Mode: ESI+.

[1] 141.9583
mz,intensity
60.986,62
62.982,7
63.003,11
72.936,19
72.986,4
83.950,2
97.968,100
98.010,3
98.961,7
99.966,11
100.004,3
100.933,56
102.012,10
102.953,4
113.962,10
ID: Likely inorganic or metal-containing ion. Confidence 0.80. Retention time: 338 s.

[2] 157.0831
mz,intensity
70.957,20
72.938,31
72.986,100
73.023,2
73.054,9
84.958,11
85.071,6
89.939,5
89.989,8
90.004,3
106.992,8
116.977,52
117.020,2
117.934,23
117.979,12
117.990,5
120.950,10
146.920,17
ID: Likely inorganic or metal-containing ion. Confidence 0.80. Retention time: 341 s.

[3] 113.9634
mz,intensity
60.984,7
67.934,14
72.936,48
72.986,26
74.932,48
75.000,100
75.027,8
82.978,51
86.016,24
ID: Likely inorganic or metal-containing ion. Confidence 0.65. Retention time: 334 s.

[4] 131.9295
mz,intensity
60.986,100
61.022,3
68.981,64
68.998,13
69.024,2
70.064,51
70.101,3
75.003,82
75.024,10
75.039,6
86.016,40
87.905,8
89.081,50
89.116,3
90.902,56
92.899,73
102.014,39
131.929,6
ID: Likely inorganic or metal-containing ion. Confidence 0.80. Retention time: 333 s.

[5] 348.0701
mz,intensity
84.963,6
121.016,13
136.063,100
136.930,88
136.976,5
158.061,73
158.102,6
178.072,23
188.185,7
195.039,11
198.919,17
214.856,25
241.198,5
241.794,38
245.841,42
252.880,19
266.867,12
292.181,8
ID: Best ion formula, uncertain: C10H15N5O7P+. Some main peaks are unassigned, so the spectrum may be mixed. Retention time: 339 s.

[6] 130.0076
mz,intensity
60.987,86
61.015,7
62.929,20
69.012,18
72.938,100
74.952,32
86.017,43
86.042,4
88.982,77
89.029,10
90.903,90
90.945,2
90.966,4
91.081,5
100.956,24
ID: Likely inorganic or metal-containing ion. Confidence 0.80. Retention time: 330 s.

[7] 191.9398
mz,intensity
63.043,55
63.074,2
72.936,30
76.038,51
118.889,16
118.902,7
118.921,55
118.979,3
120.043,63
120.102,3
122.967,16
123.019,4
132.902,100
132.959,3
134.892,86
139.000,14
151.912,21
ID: Likely inorganic or metal-containing ion. Confidence 0.65. Retention time: 328 s.

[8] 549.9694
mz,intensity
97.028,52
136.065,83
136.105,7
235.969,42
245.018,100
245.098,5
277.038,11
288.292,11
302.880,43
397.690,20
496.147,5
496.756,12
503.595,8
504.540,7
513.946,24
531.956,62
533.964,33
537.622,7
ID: Ranked ion formulas (unconfirmed): C12H18NNaO16PS2+ (score 0.14, explains 63%). Retention time: 344 s.

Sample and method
Organism: Homo sapiens
Mass spectrometer: 6540 Q-TOF LC/MS
Sample: treatment: IL-12/IL-18 cytokines; time: 16 h; material: MAIT cells (CD161+ TCR Va7.2+), intracellular extract
Study: Metabolomics Workbench ST001653 - GNPS Mucosal-Associated-Invariant-T (MAIT) cells stimulated with IL-12/IL-12, anti-CD3/CD28 or both for 16 hours
Tags: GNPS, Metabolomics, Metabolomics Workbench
